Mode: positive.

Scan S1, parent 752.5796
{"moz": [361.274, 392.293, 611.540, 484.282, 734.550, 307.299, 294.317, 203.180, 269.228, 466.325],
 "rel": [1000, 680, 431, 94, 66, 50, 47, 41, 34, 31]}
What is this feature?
Tentative formulas, best first: C47H78NO6+, score 0.30. Elutes at 7.3 min.

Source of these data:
Source: Mus musculus
Sample metadata: genotype: db/db; health: diabetic; material: plasma; enos background: +/+
Data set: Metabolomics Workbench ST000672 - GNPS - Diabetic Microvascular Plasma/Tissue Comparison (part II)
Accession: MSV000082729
